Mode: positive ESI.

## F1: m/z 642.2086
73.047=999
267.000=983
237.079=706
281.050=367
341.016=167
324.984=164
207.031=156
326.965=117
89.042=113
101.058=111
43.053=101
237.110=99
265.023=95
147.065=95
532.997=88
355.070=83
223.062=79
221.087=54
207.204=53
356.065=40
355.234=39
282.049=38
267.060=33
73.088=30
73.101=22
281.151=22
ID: Likely siloxane background ion. (p = 0.95). Retention 6.8 min.

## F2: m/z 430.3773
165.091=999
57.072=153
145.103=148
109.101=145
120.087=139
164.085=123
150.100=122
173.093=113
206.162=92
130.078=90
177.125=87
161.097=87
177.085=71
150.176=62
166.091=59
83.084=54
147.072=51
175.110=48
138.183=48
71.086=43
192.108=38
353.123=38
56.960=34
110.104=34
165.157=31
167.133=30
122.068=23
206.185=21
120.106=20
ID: Fragments with one fitting formula: 109.101 C8H13+, 83.084 C6H11+. Retention 7.7 min.

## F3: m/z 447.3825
429.373=999 [C29H49O2+ loss of H2O]
447.383=602 [precursor]
165.091=156 [C10H13O2+]
57.070=63 [C4H9+]
135.080=51 [C9H11O+]
430.372=51
167.069=39
71.085=38
429.453=36
163.074=35
427.771=27
186.220=27
275.202=22
ID: Tentatively Tocopherylquinone, CC1=C(C)C(=O)C(CCC(C)(O)CCCC(C)CCCC(C)CCCC(C)C)=C(C)C1=O or a related isomer (C29H50O3, [M+H]+). Likely class: Prenol lipids. (p = 0.51). Retention 7.7 min.
Ranked candidates for C29H50O3 [M+H]+: Tocopherylquinone, CC1=C(C)C(=O)C(CCC(C)(O)CCCC(C)CCCC(C)CCCC(C)C)=C(C)C1=O: 38%; Cc1c(O)c(C)c2c(c1CO)OC(C)(CCCC(C)CCCC(C)CCCC(C)C)CC2: 19%; Cc1c(C)c2c(c(C)c1O)CCC(C)(CCCC(C)CCCC(C)CCCC(C)(C)O)O2: 8%; CC1=C(C)C(C)(O)C(=O)C2=C1OC(C)(CCCC(C)CCCC(C)CCCC(C)C)CC2: 6%; CCCCCCCCCCCCCCCCC(C)(O)CCC1=C(C)C(=O)C(C)=C(C)C1=O: 5%; not listed: 24%

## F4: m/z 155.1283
42.034=999 [C2H4N+]
44.049=163 [C2H6N+]
58.064=129 [C3H8N+ loss of C4H7N3]
42.067=60
42.061=56
ID: Ion C7H15N4+, likely [M+H]+ of C7H14N4; structure open. (p = 0.87). Retention 9.8 min.

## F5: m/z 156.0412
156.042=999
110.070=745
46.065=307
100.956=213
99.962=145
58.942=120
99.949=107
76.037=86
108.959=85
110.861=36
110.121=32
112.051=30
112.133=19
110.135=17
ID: Tentative composition C3H11NO4P+. This scan alone may not settle the call. Retention 9.8 min.

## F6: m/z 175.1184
70.065=999 [C4H8N+]
60.055=213
116.070=104 [C5H10NO2+ (*CCCC(N)C(=O)O)]
92.903=82
70.096=52
97.969=45
84.936=40
74.023=38
101.959=30
115.087=30
55.945=21
ID: [M+H]+ of C6H14N4O2, probably Arginine, NC(N)=NCCCC(N)C(=O)O. Likely class: Carboxylic acids and derivatives. (p = 0.88). Retention 9.9 min.
Ranked candidates for C6H14N4O2 [M+H]+: Arginine, NC(N)=NCCCC(N)C(=O)O: 88%; not listed: 12%

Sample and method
Species: Thapsia garganica
Preparation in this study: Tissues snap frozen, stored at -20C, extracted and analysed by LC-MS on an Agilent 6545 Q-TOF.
Project: Thapsia Chemical Defense
Accession: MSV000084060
